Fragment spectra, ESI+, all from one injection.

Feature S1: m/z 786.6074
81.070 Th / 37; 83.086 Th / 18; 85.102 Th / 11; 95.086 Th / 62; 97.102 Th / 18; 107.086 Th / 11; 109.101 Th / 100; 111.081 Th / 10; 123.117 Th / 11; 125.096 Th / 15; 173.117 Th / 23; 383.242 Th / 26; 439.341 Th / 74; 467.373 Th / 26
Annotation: Unknown. Retention time: 12.3 min.

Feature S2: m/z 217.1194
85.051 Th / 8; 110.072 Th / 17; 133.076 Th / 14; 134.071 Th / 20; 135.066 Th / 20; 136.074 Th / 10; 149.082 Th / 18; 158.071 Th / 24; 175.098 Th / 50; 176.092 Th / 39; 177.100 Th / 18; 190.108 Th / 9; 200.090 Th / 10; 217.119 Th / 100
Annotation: Ion formula probably C10H13N6+. Confidence 0.81. Retention time: 12.1 min.
Fragment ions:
110.072 C5H8N3+
133.076 C8H9N2+ (loss of C2H4N4)
134.071 C7H8N3+ (loss of C3H5N3)
135.066 C6H7N4+ (loss of C4H6N2)
136.074 C6H8N4+•
149.082 C7H9N4+ (loss of C3H4N2)
158.071 C9H8N3+ (loss of CH5N3)
175.098 C9H11N4+ (loss of CH2N2)
177.100 C8H11N5+•
190.108 C9H12N5+ (loss of HCN)
217.119 precursor

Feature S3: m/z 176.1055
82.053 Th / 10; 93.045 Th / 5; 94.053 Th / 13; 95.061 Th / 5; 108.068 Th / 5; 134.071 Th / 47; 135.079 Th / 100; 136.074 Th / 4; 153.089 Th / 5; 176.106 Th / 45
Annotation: No confident match or formula. Retention time: 12.3 min.

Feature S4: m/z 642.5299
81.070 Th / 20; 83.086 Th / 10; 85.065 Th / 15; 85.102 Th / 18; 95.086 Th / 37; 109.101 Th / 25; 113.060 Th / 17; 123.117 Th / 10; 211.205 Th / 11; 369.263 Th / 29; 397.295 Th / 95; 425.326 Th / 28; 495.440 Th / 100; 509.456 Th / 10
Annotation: Ion formula probably C37H72NO7+. Retention time: 12.4 min.

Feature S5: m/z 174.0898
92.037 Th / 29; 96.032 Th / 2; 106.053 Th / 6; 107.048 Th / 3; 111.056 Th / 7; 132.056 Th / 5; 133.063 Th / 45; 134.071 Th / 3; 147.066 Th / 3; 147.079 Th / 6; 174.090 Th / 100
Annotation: Precursor loses HCN to 147.079. Retention time: 12.2 min.

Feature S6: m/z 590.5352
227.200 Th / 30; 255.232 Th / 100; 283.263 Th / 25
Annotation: Ion C34H72NO6+, likely [M+NH4]+ of C34H68O6; structure open. Class: Fatty Acyls. Confidence 0.75. Retention time: 12.3 min.
Ranked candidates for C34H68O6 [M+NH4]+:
CCCCCCCCCCCCCC(=O)OCCOCCOCCOCCOCCCCCCCCCCCC (in silico) 0.09
dodecyl 4-[2-[2-(2-dodecoxyethoxy)ethoxy]ethoxy]butanoate, CCCCCCCCCCCCOCCOCCOCCOCCCC(=O)OCCCCCCCCCCCC 0.03
other 0.88
Fragment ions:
227.200 C14H27O2+
255.232 C16H31O2+
283.263 C18H35O2+

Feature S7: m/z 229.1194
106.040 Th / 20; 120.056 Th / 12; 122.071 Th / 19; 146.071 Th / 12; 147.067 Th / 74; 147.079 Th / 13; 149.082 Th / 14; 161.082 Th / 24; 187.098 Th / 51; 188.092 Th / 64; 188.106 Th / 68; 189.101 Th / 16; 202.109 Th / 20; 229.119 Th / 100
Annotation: Ion formula probably C11H13N6+. Confidence 0.57. Retention time: 12.2 min.
Fragment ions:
106.040 C5H4N3+
120.056 C6H6N3+
122.071 C6H8N3+
146.071 C8H8N3+ (loss of C3H5N3)
147.067 C7H7N4+ (loss of C4H6N2)
147.079 C8H9N3+•
149.082 C7H9N4+ (loss of C4H4N2)
161.082 C8H9N4+ (loss of C3H4N2)
187.098 C10H11N4+ (loss of CH2N2)
188.106 C10H12N4+•
202.109 C10H12N5+ (loss of HCN)
229.119 precursor

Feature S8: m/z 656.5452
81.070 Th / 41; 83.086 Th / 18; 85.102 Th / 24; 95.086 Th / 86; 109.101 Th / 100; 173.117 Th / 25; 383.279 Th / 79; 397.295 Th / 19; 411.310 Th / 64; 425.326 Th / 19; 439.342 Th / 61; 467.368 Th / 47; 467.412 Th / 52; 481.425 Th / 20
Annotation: Ion formula probably C38H74NO7+. Retention time: 12.2 min.
Fragment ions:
81.070 C6H9+
83.086 C6H11+
85.102 C6H13+
95.086 C7H11+
109.101 C8H13+
173.117 C9H17O3+
481.425 C30H57O4+

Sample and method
MS platform: Q Exactive
Preparation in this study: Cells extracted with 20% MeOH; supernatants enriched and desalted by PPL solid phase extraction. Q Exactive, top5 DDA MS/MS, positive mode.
This injection: run type: standard; method: Q Exactive, positive mode, top5 DDA; material: standard 7-hydroxy-L-NGG
Data set: Pseudonitzschia Cell Extracts 191228
Accession: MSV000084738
